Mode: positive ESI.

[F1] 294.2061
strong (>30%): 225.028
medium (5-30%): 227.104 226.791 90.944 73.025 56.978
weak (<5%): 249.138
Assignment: Tentative composition C17H28NO3+. Much of the strong signal is not assigned to this ion. Retention time: 56.0 min.

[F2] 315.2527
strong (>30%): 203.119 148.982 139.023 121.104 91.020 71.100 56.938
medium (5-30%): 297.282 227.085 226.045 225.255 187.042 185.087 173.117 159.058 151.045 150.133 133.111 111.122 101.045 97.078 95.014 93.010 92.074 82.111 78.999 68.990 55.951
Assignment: Ion formula C18H35O4+; adduct and structure open. A better scan would help confirm this. Much of the strong signal is not assigned to this ion. Retention time: 56.0 min.

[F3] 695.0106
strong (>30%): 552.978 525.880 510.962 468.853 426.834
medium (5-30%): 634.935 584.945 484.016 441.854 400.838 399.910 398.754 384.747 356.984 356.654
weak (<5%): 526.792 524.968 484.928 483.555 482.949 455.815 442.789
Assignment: Reads as inorganic or metal-containing ion. (p = 0.65). Retention time: 56.0 min.

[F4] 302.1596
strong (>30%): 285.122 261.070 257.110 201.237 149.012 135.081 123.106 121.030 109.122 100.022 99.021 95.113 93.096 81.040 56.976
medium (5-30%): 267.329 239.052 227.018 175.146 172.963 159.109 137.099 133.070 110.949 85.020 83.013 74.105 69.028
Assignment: Ion formula C14H24NO6+; adduct and structure open. A better scan would help confirm this. Much of the strong signal is not assigned to this ion. Retention time: 56.0 min.

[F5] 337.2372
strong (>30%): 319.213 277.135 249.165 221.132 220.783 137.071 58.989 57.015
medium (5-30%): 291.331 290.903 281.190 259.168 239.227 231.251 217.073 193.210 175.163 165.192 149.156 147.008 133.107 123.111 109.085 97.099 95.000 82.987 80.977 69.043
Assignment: Tentative composition C20H33O4+. Retention time: 56.0 min.

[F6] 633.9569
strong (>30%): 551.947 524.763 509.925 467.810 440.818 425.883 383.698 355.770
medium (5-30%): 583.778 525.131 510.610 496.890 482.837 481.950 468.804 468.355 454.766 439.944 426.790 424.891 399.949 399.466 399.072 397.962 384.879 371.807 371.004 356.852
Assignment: Reads as inorganic or metal-containing ion. (p = 0.65). Retention time: 56.0 min.

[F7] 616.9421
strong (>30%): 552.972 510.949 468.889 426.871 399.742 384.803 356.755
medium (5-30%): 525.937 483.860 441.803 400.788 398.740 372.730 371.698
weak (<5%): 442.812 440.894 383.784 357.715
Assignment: Reads as inorganic or metal-containing ion. (p = 0.65). Retention time: 56.0 min.

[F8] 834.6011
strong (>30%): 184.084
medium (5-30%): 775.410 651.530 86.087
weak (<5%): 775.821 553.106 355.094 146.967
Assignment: Ion formula C48H85NO8P+; adduct and structure open. A better scan would help confirm this. Much of the strong signal is not assigned to this ion. Retention time: 56.0 min.

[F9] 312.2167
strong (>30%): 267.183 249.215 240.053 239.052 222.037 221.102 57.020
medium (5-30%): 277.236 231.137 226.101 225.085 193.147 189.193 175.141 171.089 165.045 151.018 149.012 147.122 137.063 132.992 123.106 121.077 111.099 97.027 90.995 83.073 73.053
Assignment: Tentative composition C17H30NO4+. Much of the strong signal is not assigned to this ion. Retention time: 56.0 min.

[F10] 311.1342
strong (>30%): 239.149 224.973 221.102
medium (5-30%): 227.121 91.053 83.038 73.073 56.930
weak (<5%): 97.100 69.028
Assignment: Reads as siloxane background ion. A better scan would help confirm this. (p = 0.93). Retention time: 56.0 min.

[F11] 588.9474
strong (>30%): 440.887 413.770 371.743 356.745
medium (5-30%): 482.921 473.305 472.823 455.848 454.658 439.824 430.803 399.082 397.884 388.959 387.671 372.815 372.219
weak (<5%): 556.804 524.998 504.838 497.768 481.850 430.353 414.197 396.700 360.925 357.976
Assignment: Reads as inorganic or metal-containing ion. (p = 0.65). Retention time: 56.0 min.

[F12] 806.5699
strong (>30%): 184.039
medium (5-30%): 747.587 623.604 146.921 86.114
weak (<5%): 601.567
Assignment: Likely formula C46H80NO8P ([M+H]+, ion C46H81NO8P+). Class: Glycerophospholipids. (p = 0.75). Retention time: 56.0 min.
Annotated peaks: 184.039: C11H6NO2+

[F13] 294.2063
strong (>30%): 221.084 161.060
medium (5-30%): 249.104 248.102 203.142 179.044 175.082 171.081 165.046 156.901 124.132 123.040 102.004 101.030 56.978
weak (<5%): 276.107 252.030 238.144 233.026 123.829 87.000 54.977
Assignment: Tentative composition C17H28NO3+. Much of the strong signal is not assigned to this ion. Retention time: 56.0 min.

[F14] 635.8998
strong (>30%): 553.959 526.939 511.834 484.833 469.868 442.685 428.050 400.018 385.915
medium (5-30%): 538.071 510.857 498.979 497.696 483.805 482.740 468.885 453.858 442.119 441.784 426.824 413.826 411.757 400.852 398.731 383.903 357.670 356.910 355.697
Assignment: Reads as inorganic or metal-containing ion. (p = 0.65). Retention time: 56.0 min.

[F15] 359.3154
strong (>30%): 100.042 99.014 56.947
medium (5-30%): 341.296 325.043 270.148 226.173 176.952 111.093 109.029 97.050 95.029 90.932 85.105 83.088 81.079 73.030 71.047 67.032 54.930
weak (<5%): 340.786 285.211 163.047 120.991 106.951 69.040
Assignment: Ion formula C21H43O4+; adduct and structure open. A better scan would help confirm this. Much of the strong signal is not assigned to this ion. Retention time: 56.0 min.

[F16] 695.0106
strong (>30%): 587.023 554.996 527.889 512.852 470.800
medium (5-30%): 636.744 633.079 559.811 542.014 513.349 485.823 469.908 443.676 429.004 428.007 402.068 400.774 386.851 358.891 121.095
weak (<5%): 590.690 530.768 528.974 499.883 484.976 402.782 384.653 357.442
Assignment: Reads as inorganic or metal-containing ion. A better scan would help confirm this. (p = 0.78). Retention time: 56.0 min.

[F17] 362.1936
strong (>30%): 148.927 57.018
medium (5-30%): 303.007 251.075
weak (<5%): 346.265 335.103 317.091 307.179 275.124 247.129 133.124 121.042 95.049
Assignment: Tentative composition C18H29NNaO5+. Another ion of the same compound would help confirm this. Much of the strong signal is not assigned to this ion. Retention time: 56.0 min.

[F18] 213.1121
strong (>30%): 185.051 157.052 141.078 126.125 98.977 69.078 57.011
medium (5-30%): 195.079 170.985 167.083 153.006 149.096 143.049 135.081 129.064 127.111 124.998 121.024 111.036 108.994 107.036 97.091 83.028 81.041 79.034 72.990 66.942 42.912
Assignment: Mass differences fit CH2O2 + H2O to 149.096, C3H2O3 to 127.111. Retention time: 56.0 min.

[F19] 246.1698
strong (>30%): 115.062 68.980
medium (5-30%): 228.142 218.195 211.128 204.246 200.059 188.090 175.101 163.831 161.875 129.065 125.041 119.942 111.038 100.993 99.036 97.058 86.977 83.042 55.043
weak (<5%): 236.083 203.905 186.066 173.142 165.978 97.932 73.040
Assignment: Tentative composition C12H24NO4+. Much of the strong signal is not assigned to this ion. Retention time: 56.0 min.

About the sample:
Organism: Homo sapiens
Acquired on: Orbitrap Eclipse
Study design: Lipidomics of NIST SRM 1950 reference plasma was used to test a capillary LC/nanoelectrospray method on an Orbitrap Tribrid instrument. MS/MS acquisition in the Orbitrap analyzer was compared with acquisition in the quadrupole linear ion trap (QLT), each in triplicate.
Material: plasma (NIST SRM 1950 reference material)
Method: MS/MS in quadrupole linear ion trap
Dataset: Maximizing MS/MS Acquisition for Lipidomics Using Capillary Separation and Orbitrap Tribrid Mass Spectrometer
Keywords: lipidomics, nanoLC, tribrid instrument
